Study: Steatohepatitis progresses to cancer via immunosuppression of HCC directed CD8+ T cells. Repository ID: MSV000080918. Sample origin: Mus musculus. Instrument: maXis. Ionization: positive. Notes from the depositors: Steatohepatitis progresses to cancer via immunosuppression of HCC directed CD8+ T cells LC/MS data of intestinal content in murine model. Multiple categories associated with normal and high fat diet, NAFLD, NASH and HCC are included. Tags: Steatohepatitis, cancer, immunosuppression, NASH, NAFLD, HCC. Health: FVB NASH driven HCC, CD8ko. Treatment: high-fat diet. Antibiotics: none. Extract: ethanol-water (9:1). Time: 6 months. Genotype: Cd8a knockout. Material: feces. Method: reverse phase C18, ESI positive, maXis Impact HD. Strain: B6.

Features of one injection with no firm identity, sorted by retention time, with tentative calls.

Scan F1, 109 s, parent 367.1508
86.0965   697 C5H12N+
110.0720   720
120.0808   775 C8H10N+
178.1358   381
188.0678   489
223.1543   836
229.0956   761
251.1502   1000
349.1353   828
367.1539   867 C17H23N2O7+ precursor
Result: Composition C17H23N2O7+; not identified further. A better scan would help confirm this. Estimated probability 0.96.

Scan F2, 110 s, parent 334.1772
86.0962   554 C5H12N+
130.0668   291 C9H8N+
173.0934   345 C7H13N2O3+
175.0873   470 C10H11N2O+
187.1097   511 C8H15N2O3+
201.0876   345 C8H13N2O4+
213.1568   310
221.0927   1000 C11H13N2O3+
332.1776   338
334.1791   825 C17H24N3O4+ precursor
Result: C17H24N3O4+; most likely C17H23N3O4 as [M+H]+. No structure assigned. A better scan would help confirm this. Estimated probability 0.85.

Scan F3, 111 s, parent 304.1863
86.0972   572 C5H12N+
129.1035   443 C6H13N2O+
159.1117   572
173.0925   1000 C7H13N2O3+
187.1138   428
213.1604   572 C11H21N2O2+
227.1762   538 C12H23N2O2+
285.1841   531
302.1969   431
304.1865   783 C13H26N3O5+ precursor
Result: C13H26N3O5+; most likely C13H25N3O5 as [M+H]+. No structure assigned. A better scan would help confirm this. Estimated probability 0.77.
Chance of each structure for C13H25N3O5 [M+H]+: 11% Thr-Ala-Leu, CC(C)CC(NC(=O)C(C)NC(=O)C(N)C(C)O)C(=O)O; 7% Thr-Ala-Ile, CCC(C)C(NC(=O)C(C)NC(=O)C(N)C(C)O)C(=O)O; 3% Ala-Thr-Leu, CC(C)CC(NC(=O)C(NC(=O)C(C)N)C(C)O)C(=O)O; 79% not listed

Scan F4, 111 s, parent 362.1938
86.0970   473 C5H12N+
200.1300   970 C10H18NO3+
203.1039   471 C8H15N2O4+
230.1146   414 C9H16N3O4+
231.0994   939 C9H15N2O5+
309.1815   739
325.1736   586
327.1943   445
343.1894   437
362.1938   1000 C15H28N3O7+ precursor
Result: C15H28N3O7+; most likely C15H27N3O7 as [M+H]+. No structure assigned. Estimated probability 0.87.

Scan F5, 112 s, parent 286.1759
86.0984   709 C5H12N+
116.0704   358 C5H10NO2+
127.0860   506 C6H11N2O+
129.1045   218 C6H13N2O+
143.1176   368 C7H15N2O+
155.0831   535 C7H11N2O2+
170.0823   252 C8H12NO3+
171.1127   206 C8H15N2O2+
173.0907   189
286.1754   1000 C13H24N3O4+ precursor
Result: C13H24N3O4+; most likely C13H23N3O4 as [M+H]+. No structure assigned. Estimated probability 0.83.
Chance of each structure for C13H23N3O4 [M+H]+: 31% CC(C)CC(N)C(=O)NCC(=O)N1CCCC1C(=O)O; 4% Gly-Leu-Pro, CC(C)CC(NC(=O)CN)C(=O)N1CCCC1C(=O)O; 65% not listed

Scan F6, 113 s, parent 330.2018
86.0978   365 C5H12N+
116.0701   215 C5H10NO2+
132.1017   217 C6H14NO2+
186.1252   302 C8H16N3O2+
187.1081   304 C8H15N2O3+
201.0885   324 C8H13N2O4+
214.1195   286 C9H16N3O3+
217.1204   645 C9H17N2O4+
229.1548   248 C11H21N2O3+
330.2009   1000 C15H28N3O5+ precursor
Result: C15H28N3O5+; most likely C15H27N3O5 as [M+H]+. No structure assigned. A better scan would help confirm this. Estimated probability 0.71.
Chance of each structure for C15H27N3O5 [M+H]+: 15% Ile-Pro-Thr, CCC(C)C(N)C(=O)N1CCCC1C(=O)NC(C(=O)O)C(C)O; 7% Leu-Pro-Thr, CC(C)CC(N)C(=O)N1CCCC1C(=O)NC(C(=O)O)C(C)O; 5% Thr-Pro-Ile, CCC(C)C(NC(=O)C1CCCN1C(=O)C(N)C(C)O)C(=O)O; 73% not listed

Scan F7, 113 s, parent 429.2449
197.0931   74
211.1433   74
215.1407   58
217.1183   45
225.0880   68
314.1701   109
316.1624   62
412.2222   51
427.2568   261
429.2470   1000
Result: Neutral losses: NH3 to 412.2222.

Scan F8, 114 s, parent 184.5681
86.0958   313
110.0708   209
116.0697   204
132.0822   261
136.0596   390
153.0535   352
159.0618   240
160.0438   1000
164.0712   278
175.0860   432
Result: No confident match or formula.

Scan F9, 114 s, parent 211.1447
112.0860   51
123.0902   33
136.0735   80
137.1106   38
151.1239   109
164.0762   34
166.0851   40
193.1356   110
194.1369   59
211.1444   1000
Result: Best ion formula, uncertain: C11H19N2O2+.

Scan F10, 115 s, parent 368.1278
106.0655   157 C7H8N+
110.0712   374 C5H8N3+
175.0877   133 C10H11N2O+
229.1556   601
307.1122   348 C15H19N2O3S+
324.1385   974 C15H22N3O3S+
325.1416   228
366.1742   218
366.2127   1000
368.1270   249 C16H22N3O5S+ precursor
Result: C16H22N3O5S+; most likely C16H21N3O5S as [M+H]+. No structure assigned. A better scan would help confirm this. Estimated probability 0.91.
Chance of each structure for C16H21N3O5S [M+H]+: 46% CC1(C)SC(C(NC(=O)C(N)c2ccccc2)C(=O)O)NC1C(=O)O; 54% not listed

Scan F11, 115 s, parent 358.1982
86.0962   1000 C5H12N+
132.1024   941 C6H14NO2+
209.0900   489
218.1416   500
227.1797   600
265.2530   537
325.1738   673
340.1883   901 C16H26N3O5+
356.2095   485
358.1996   905 C16H28N3O6+ precursor
Result: Best ion formula, uncertain: C16H28N3O6+. Estimated probability 0.59.

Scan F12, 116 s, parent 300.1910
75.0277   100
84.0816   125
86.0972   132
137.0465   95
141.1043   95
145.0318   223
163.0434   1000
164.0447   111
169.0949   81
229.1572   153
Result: Fragments with one fitting formula: 141.1043 C7H13N2O+, 86.0972 C5H12N+, 84.0816 C5H10N+.

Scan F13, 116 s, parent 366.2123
106.0642   131 C7H8N+
110.0715   417 C5H8N3+
120.0816   322 C8H10N+
132.1024   162 C6H14NO2+
136.0765   301 C8H10NO+
229.1562   497 C11H21N2O3+
235.1216   143
245.1489   382
324.1389   681
366.2136   1000 C17H28N5O4+ precursor
Result: Best ion formula, uncertain: C17H28N5O4+. A better scan would help confirm this. Estimated probability 0.72.
Chance of each structure for C17H27N5O4 [M+H]+: 9% CCC(C)C(NC(=O)C1CCCN1C(=O)C(N)Cc1cnc[nH]1)C(=O)O; 6% CC(C)CC(NC(=O)C1CCCN1C(=O)C(N)Cc1cnc[nH]1)C(=O)O; 4% CC(C)CC(NC(=O)C(N)Cc1cnc[nH]1)C(=O)N1CCCC1C(=O)O; 4% CCC(C)C(NC(=O)C(N)Cc1cnc[nH]1)C(=O)N1CCCC1C(=O)O; 77% not listed

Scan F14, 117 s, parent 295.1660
86.0980   186 C5H12N+
120.0801   337 C8H10N+
121.0848   118
136.0766   1000 C8H10NO+
137.0773   90
166.0861   153 C9H12NO2+
208.0616   437 C10H10NO4+
248.1242   76
250.1428   72 C14H20NO3+
295.1668   421 C15H23N2O4+ precursor
Result: [M+H]+ of C15H22N2O4; probably H-Leu-Tyr-OH, CC(C)CC(N)C(=O)NC(Cc1ccc(O)cc1)C(=O)O or a near isomer. Estimated probability 0.73.
Chance of each structure for C15H22N2O4 [M+H]+: 16% H-Tyr-Leu-OH, CC(C)CC(NC(=O)C(N)Cc1ccc(O)cc1)C(=O)O; 7% H-Leu-Tyr-OH, CC(C)CC(N)C(=O)NC(Cc1ccc(O)cc1)C(=O)O; 4% Ile-Tyr, CCC(C)C(N)C(=O)NC(Cc1ccc(O)cc1)C(=O)O; 4% H-Tyr-Ile-OH, CCC(C)C(NC(=O)C(N)Cc1ccc(O)cc1)C(=O)O; 69% not listed

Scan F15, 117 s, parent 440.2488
116.0716   391 C5H10NO2+
181.1350   214 C10H17N2O+
213.1255   496 C10H17N2O3+
227.1028   658 C10H15N2O4+
230.1127   260
325.1871   253 C15H25N4O4+
327.1691   237
328.1863   504 C15H26N3O5+
354.1701   285
440.2493   1000 C20H34N5O6+ precursor
Result: C20H34N5O6+; most likely C20H33N5O6 as [M+H]+. No structure assigned. Estimated probability 0.82.

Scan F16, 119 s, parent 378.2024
116.0704   279 C5H10NO2+
136.0761   635 C8H10NO+
137.0806   59
217.1349   72 C13H17N2O+
235.1440   97 C13H19N2O2+
246.1103   83 C9H16N3O5+
263.1393   636 C14H19N2O3+
264.1396   87 C18H18NO+
279.1334   433 C14H19N2O4+
378.2018   1000 C19H28N3O5+ precursor
Result: [M+H]+ of C19H27N3O5; a weak lead is Val-Tyr-Pro, CC(C)C(N)C(=O)NC(Cc1ccc(O)cc1)C(=O)N1CCCC1C(=O)O or something close to it. Estimated probability 0.52.
Chance of each structure for C19H27N3O5 [M+H]+: 13% Val-Tyr-Pro, CC(C)C(N)C(=O)NC(Cc1ccc(O)cc1)C(=O)N1CCCC1C(=O)O; 11% NCCCCC(=O)NC(Cc1ccc(O)cc1)C(=O)N1CCCC1C(=O)O (in silico); 7% Tyr-Val-Pro, CC(C)C(NC(=O)C(N)Cc1ccc(O)cc1)C(=O)N1CCCC1C(=O)O; 69% not listed

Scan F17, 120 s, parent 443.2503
86.0974   145 C5H12N+
116.0711   164 C5H10NO2+
136.0769   116 C8H10NO+
181.1347   123 C10H17N2O+
211.1092   171 C10H15N2O3+
213.1259   143 C10H17N2O3+
227.1021   199 C10H15N2O4+
229.1562   131 C11H21N2O3+
328.1965   115
443.2512   1000 C20H35N4O7+ precursor
Result: C20H35N4O7+; most likely C20H34N4O7 as [M+H]+. No structure assigned. A better scan would help confirm this. Estimated probability 0.75.

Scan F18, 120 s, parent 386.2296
110.0714   37 C5H8N3+
129.1041   26 C6H13N2O+
136.0732   28 C3H10N3O3+
156.0754   50
170.0829   31 C8H12NO3+
217.1196   37 C9H17N2O4+
229.1564   46 C11H21N2O3+
340.2231   105 C17H30N3O4+
384.2108   74
386.2280   1000 C18H32N3O6+ precursor
Result: Best ion formula, uncertain: C18H32N3O6+. A better scan would help confirm this. Estimated probability 0.76.

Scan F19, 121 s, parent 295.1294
84.0432   133 C4H6NO+
84.0808   213 C5H10N+
86.0967   354 C5H12N+
116.0716   162 C5H10NO2+
120.0810   526 C8H10N+
136.0762   1000 C8H10NO+
150.0765   160 C5H12NO4+
166.0890   917
278.0992   170
295.1291   966 C14H19N2O5+ precursor
Result: [M+H]+ of C14H18N2O5; best candidate, uncertain: Glutamylphenylalanine, NC(CCC(=O)NC(Cc1ccccc1)C(=O)O)C(=O)O. Estimated probability 0.58.
Chance of each structure for C14H18N2O5 [M+H]+: 58% Glutamylphenylalanine, NC(CCC(=O)NC(Cc1ccccc1)C(=O)O)C(=O)O; 10% 4-amino-4-[(1-carboxy-2-phenylethyl)carbamoyl]butanoic acid, NC(CCC(=O)O)C(=O)NC(Cc1ccccc1)C(=O)O; 4% CC(=O)C(CC(=O)O)NC(=O)C(N)Cc1ccc(O)cc1; 28% not listed

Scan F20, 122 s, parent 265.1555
116.0718   43 C5H10NO2+
120.0819   1000 C8H10N+
121.0853   77
128.0670   41
166.0497   41 C8H8NO3+
219.1501   48 C13H19N2O+
265.1536   546 C14H21N2O3+ precursor
Result: [M+H]+ of C14H20N2O3; probably Phenylalanylvaline, CC(C)C(NC(=O)C(N)Cc1ccccc1)C(=O)O or a near isomer. Likely class: Carboxylic acids and derivatives. Estimated probability 0.77.
Chance of each structure for C14H20N2O3 [M+H]+: 77% Phenylalanylvaline, CC(C)C(NC(=O)C(N)Cc1ccccc1)C(=O)O; 23% not listed

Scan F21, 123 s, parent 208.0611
162.0558   1000 C9H8NO2+
163.0590   80
190.0499   149 C10H8NO3+
208.0601   280 C10H10NO4+ precursor
Result: Best ion formula, uncertain: C10H10NO4+. A better scan would help confirm this. Estimated probability 0.89.

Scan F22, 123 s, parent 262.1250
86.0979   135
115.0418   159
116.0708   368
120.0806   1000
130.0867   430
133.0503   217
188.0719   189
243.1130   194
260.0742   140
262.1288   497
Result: Fragments with one fitting formula: 86.0979 C5H12N+.

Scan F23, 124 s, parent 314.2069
86.0962   291 C5H12N+
116.0711   1000 C5H10NO2+
171.1503   212 C9H19N2O+
173.1295   163 C8H17N2O2+
196.0702   140
197.1315   118
199.1442   963 C10H19N2O2+
215.1395   198 C10H19N2O3+
312.1935   164
314.2065   475 C15H28N3O4+ precursor
Result: Best ion formula, uncertain: C15H28N3O4+. Estimated probability 0.57.
Chance of each structure for C15H27N3O4 [M+H]+: 6% Val-Val-Pro, CC(C)C(N)C(=O)NC(C(=O)N1CCCC1C(=O)O)C(C)C; 4% CC(C)CC(N)C(=O)NC(C)(C)C(=O)N1CCCC1C(=O)O (in silico); 90% not listed

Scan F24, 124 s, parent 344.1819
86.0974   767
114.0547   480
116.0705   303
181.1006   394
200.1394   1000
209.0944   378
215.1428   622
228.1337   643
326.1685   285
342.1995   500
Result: Fragments with one fitting formula: 116.0705 C5H10NO2+, 86.0974 C5H12N+. Ranked ion formulas (unconfirmed): C15H26N3O6+ 0.31.

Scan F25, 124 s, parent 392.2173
86.0959   264 C5H12N+
116.0701   209 C5H10NO2+
120.0806   129 C8H10N+
136.0760   588 C8H10NO+
147.0452   210 C9H7O2+
249.1592   221 C14H21N2O2+
260.1284   273 C15H18NO3+
277.1537   542 C15H21N2O3+
390.1892   165
392.2174   1000 C20H30N3O5+ precursor
Result: Best ion formula, uncertain: C20H30N3O5+. A better scan would help confirm this. Estimated probability 0.76.
Chance of each structure for C20H29N3O5 [M+H]+: 11% Leu-Tyr-Pro, CC(C)CC(N)C(=O)NC(Cc1ccc(O)cc1)C(=O)N1CCCC1C(=O)O; 7% Ile-Tyr-Pro, CCC(C)C(N)C(=O)NC(Cc1ccc(O)cc1)C(=O)N1CCCC1C(=O)O; 5% Tyr-Ile-Pro, CCC(C)C(NC(=O)C(N)Cc1ccc(O)cc1)C(=O)N1CCCC1C(=O)O; 5% Tyr-Leu-Pro, CC(C)CC(NC(=O)C(N)Cc1ccc(O)cc1)C(=O)N1CCCC1C(=O)O; 72% not listed

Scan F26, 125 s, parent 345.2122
86.0961   593 C5H12N+
116.0702   519 C5H10NO2+
129.1029   315 C6H13N2O+
186.1242   653 C8H16N3O2+
200.1417   1000
209.0927   448
215.1388   600 C10H19N2O3+
228.1359   514 C10H18N3O3+
326.1709   364
345.2151   593 C15H29N4O5+ precursor
Result: C15H29N4O5+; most likely C15H28N4O5 as [M+H]+. No structure assigned. A better scan would help confirm this. Estimated probability 0.87.
Chance of each structure for C15H28N4O5 [M+H]+: 12% Ile-Asn-Val, CCC(C)C(N)C(=O)NC(CC(N)=O)C(=O)NC(C(=O)O)C(C)C; 7% Leu-Asn-Val, CC(C)CC(N)C(=O)NC(CC(N)=O)C(=O)NC(C(=O)O)C(C)C; 81% not listed

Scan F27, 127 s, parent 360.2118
86.0970   591 C5H12N+
116.0705   483 C5H10NO2+
132.1035   748 C6H14NO2+
182.1277   474 C9H16N3O+
183.1122   394 C9H15N2O2+
197.1310   454 C10H17N2O2+
215.1382   452 C10H19N2O3+
246.1336   559 C11H20NO5+
341.2162   439
358.1970   1000
Result: C16H30N3O6+; most likely C16H29N3O6 as [M+H]+. No structure assigned. A better scan would help confirm this. Estimated probability 0.90.

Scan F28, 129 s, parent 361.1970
86.0981   390 C5H12N+
118.0852   314 C5H12NO2+
132.1031   468 C6H14NO2+
140.1084   305 C8H14NO+
186.1127   359 C9H16NO3+
201.1248   313 C9H17N2O3+
225.1596   344 C12H21N2O2+
245.1337   413
359.2271   465
361.1990   1000 C16H29N2O7+ precursor
Result: Best ion formula, uncertain: C16H29N2O7+. A better scan would help confirm this. Estimated probability 0.71.

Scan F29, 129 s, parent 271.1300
86.0975   715 C5H12N+
112.0396   228 C5H6NO2+
116.0718   487 C5H10NO2+
132.1029   490 C6H14NO2+
133.0336   218
160.1093   617
168.1402   269 C10H18NO+
214.1431   1000
225.1239   788 C11H17N2O3+
271.1283   829 C12H19N2O5+ precursor
Result: Best ion formula, uncertain: C12H19N2O5+. Another ion of the same compound would help confirm this. Estimated probability 0.75.

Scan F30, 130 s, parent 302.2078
86.0967   841 C5H12N+
114.0539   211 C5H8NO2+
116.0718   292 C5H10NO2+
132.1018   307 C6H14NO2+
143.1179   1000 C7H15N2O+
156.0638   184
157.1341   434 C8H17N2O+
171.1145   977 C8H15N2O2+
185.1278   875 C9H17N2O2+
302.2103   476 C14H28N3O4+ precursor
Result: C14H28N3O4+; most likely C14H27N3O4 as [M+H]+. No structure assigned. A better scan would help confirm this. Estimated probability 0.75.
Chance of each structure for C14H27N3O4 [M+H]+: 10% Gly-Leu-Ile, CCC(C)C(NC(=O)C(CC(C)C)NC(=O)CN)C(=O)O; 9% Gly-Ile-Leu, CCC(C)C(NC(=O)CN)C(=O)NC(CC(C)C)C(=O)O; 7% Gly-Ile-Ile, CCC(C)C(NC(=O)C(NC(=O)CN)C(C)CC)C(=O)O; 5% Gly-Leu-Leu, CC(C)CC(NC(=O)C(CC(C)C)NC(=O)CN)C(=O)O; 4% Ala-Val-Leu, CC(C)CC(NC(=O)C(NC(=O)C(C)N)C(C)C)C(=O)O; 65% not listed

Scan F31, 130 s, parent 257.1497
86.0971   224 C5H12N+
88.0401   149 C3H6NO2+
112.0767   441 C6H10NO+
113.0788   135
114.0549   117 C5H8NO2+
116.0678   203
140.0703   1000 C7H10NO2+
199.0556   120
239.1458   120
257.1483   547 C12H21N2O4+ precursor
Result: Best ion formula, uncertain: C12H21N2O4+. A better scan would help confirm this. Estimated probability 0.86.

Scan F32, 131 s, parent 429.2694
86.0957   141 C5H12N+
116.0722   177 C5H10NO2+
213.1615   127 C11H21N2O2+
215.1396   408 C10H19N2O3+
217.1179   227 C9H17N2O4+
314.2086   136 C15H28N3O4+
315.1669   113 C13H23N4O5+
316.1899   109
427.2568   258
429.2737   1000 C20H37N4O6+ precursor
Result: Best ion formula, uncertain: C20H37N4O6+. A better scan would help confirm this. Estimated probability 0.88.

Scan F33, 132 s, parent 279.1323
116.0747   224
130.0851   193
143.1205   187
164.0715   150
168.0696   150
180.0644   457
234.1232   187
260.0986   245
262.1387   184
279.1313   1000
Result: Not annotated.

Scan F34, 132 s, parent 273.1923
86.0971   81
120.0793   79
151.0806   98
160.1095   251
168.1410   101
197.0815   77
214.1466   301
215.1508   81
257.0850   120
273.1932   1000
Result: Composition C12H25N4O3+; not identified further. A better scan would help confirm this.
